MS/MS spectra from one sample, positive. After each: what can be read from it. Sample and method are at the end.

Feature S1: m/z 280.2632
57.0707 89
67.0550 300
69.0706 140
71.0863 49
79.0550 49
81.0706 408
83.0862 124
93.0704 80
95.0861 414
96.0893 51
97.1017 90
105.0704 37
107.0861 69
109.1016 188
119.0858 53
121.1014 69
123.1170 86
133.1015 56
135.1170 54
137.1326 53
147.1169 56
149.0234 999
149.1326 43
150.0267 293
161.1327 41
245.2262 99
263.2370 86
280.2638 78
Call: Composition C18H34NO+; not identified further. (p = 0.96). tR 1.7 min.
Annotated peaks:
- 57.0707: C4H9+
- 67.0550: C5H7+
- 69.0706: C5H9+
- 71.0863: C5H11+
- 79.0550: C6H7+
- 81.0706: C6H9+ (loss of C12H25NO)
- 83.0862: C6H11+ (loss of C12H23NO)
- 93.0704: C7H9+ (loss of C11H25NO)
- 95.0861: C7H11+ (loss of C11H23NO)
- 97.1017: C7H13+ (loss of C11H21NO)
- 107.0861: C8H11+ (loss of C10H23NO)
- 109.1016: C8H13+ (loss of C10H21NO)
- 119.0858: C9H11+ (loss of C9H23NO)
- 121.1014: C9H13+ (loss of C9H21NO)
- 123.1170: C9H15+ (loss of C9H19NO)
- 133.1015: C10H13+ (loss of C8H21NO)
- 135.1170: C10H15+ (loss of C8H19NO)
- 137.1326: C10H17+ (loss of C8H17NO)
- 147.1169: C11H15+ (loss of C7H19NO)
- 149.1326: C11H17+ (loss of C7H17NO)
- 245.2262: C18H29+ (loss of H2O + NH3)
- 263.2370: C18H31O+ (loss of NH3)
- 280.2638: C18H34NO+ (precursor)

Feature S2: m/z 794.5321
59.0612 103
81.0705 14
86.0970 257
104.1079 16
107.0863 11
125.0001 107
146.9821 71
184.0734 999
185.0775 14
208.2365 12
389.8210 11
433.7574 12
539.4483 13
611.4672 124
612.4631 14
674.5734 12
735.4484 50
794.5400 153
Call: Ion formula probably C42H78NNaO9P+. Another ion of the same compound would help confirm this. (p = 0.78). tR 4.0 min.
Annotated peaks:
- 86.0970: C5H12N+
- 146.9821: C2H5NaO4P+
- 794.5400: C42H78NNaO9P+ (precursor)

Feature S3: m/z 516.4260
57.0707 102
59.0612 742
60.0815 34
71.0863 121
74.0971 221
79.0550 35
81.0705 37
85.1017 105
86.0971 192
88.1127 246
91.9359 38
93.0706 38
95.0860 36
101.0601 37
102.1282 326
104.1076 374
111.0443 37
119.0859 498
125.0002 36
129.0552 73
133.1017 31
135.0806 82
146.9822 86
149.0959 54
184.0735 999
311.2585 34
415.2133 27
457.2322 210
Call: Low-mass fragments fit 119.0859 C9H11+, 104.1076 C5H14NO+, 102.1282 C6H16N+, 88.1127 C5H14N+, 86.0971 C5H12N+, 85.1017 C6H13+, 74.0971 C4H12N+, 71.0863 C5H11+, 59.0612 C2H7N2+, 57.0707 C4H9+. Commonly read as 104.1076 (choline), though other structures fit. No formula scored well. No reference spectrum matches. tR 1.3 min.

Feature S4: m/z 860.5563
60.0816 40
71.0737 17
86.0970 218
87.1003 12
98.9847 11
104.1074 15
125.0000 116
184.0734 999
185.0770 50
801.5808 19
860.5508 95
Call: Ion formula probably C52H79NO7P+. Another ion of the same compound would help confirm this. (p = 0.81). tR 4.9 min.
Annotated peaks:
- 86.0970: C5H12N+
- 125.0000: C2H6O4P+

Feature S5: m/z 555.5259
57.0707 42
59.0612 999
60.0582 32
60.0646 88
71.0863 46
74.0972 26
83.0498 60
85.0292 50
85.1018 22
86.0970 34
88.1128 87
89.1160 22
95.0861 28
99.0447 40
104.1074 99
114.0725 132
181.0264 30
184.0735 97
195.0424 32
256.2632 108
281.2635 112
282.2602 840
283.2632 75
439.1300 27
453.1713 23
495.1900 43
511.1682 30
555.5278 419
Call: Low-mass fragments fit 104.1074 C5H14NO+, 88.1128 C5H14N+, 85.0292 C4H5O2+, 83.0498 C5H7O+, 59.0612 C2H7N2+. No formula scored well. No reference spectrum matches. tR 1.0 min.

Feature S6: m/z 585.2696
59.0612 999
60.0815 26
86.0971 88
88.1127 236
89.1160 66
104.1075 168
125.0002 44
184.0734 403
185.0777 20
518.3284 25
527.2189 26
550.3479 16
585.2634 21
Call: Low-mass fragments fit 104.1075 C5H14NO+, 88.1127 C5H14N+, 86.0971 C5H12N+, 59.0612 C2H7N2+. Commonly read as 104.1075 (choline), though other structures fit. No formula scored well. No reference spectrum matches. tR 0.9 min.

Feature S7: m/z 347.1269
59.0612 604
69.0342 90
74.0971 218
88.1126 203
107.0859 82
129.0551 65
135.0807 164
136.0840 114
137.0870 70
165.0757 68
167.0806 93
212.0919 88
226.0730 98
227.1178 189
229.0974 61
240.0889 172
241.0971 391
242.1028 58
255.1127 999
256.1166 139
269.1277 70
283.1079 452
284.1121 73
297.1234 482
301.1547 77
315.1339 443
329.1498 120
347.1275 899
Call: Low-mass fragments fit 107.0859 C8H11+, 88.1126 C5H14N+, 74.0971 C4H12N+, 69.0342 C4H5O+, 59.0612 C2H7N2+. No formula scored well. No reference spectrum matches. tR 0.8 min.

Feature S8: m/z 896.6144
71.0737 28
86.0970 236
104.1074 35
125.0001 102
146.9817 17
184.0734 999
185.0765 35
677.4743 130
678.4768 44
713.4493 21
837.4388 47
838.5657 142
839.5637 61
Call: Ion formula probably C53H87NO8P+. (p = 0.79). tR 3.4 min.
Annotated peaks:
- 86.0970: C5H12N+
- 125.0001: C2H6O4P+
- 677.4743: C43H66O4P+
- 839.5637: C50H80O8P+ (loss of C3H7N)

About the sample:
Species: Homo sapiens
Extract: chloroform/methanol (2:1)
Material: plasma
Data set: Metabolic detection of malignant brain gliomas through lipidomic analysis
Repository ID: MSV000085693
